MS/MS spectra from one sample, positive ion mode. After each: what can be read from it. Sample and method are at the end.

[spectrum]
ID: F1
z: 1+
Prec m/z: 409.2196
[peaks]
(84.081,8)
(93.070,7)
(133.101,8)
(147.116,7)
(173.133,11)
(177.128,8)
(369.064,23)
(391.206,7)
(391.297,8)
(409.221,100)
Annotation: By mass alone: 173.133 C13H17+, 147.116 C11H15+, 133.101 C10H13+, 93.070 C7H9+, 84.081 C5H10N+. Retention 3.9 min.

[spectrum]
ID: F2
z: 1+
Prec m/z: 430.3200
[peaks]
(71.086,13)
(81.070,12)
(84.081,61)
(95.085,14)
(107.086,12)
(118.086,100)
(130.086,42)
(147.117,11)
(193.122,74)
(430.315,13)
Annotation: By mass alone: 130.086 C6H12NO2+, 118.086 C5H12NO2+, 95.085 C7H11+, 84.081 C5H10N+, 71.086 C5H11+. Retention 3.9 min.

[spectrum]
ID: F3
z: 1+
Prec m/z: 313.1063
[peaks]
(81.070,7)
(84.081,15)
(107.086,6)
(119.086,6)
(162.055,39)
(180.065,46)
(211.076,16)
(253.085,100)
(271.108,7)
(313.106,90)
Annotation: Precursor loses C2H4O2 to 253.085. By mass alone: 119.086 C9H11+, 107.086 C8H11+, 84.081 C5H10N+, 81.070 C6H9+. Retention 3.9 min.

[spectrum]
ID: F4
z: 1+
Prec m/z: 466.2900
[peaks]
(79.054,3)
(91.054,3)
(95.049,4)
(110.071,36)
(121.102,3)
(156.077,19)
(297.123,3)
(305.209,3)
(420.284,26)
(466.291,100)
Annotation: Precursor loses CH2O2 to 420.284. By mass alone: 121.102 C9H13+, 110.071 C5H8N3+, 95.049 C6H7O+, 91.054 C7H7+, 79.054 C6H7+. Tentative formulas, best first: C24H40N3O6+ (score 0.75, explains 79%). Top candidate: [M+H]+ of C24H39N3O6. Retention 3.9 min.

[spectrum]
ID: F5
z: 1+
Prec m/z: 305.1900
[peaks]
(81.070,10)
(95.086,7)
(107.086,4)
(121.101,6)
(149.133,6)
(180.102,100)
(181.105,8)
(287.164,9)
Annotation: By mass alone: 121.101 C9H13+, 95.086 C7H11+, 81.070 C6H9+. Retention 3.9 min.

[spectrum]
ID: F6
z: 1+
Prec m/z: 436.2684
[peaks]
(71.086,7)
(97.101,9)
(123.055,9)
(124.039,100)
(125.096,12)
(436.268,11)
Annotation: Ion formula probably C24H38NO6+. This spectrum alone may not be enough to confirm it. Estimated probability 0.57. Retention 3.9 min.

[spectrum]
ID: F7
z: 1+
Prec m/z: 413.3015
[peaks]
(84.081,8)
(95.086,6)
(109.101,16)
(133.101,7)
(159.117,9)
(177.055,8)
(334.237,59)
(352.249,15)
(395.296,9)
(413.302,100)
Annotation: Ion formula probably C22H41N2O5+. A better scan would help confirm this. Estimated probability 0.79. Retention 3.9 min.

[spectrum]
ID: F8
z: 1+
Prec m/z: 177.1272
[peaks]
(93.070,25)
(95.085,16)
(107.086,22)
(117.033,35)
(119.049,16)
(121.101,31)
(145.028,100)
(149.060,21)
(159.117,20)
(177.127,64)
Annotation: Precursor loses H2O to 159.117. Ion formula C12H17O+; adduct and structure open. Estimated probability 1.00. Retention 3.9 min.

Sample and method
Species: Mus musculus
MS platform: Q Exactive
Run details: extract: methanol-water (1:1); sleep: ad libitum; strain: C57BL/6N; treatment: BBS (control); material: stool; time: necropsy; method: C18 reverse phase, positive mode, Q Exactive; latitude and longitude as deposited: 42.06 N, 87.67 W
Study: ONR Primary - Stool
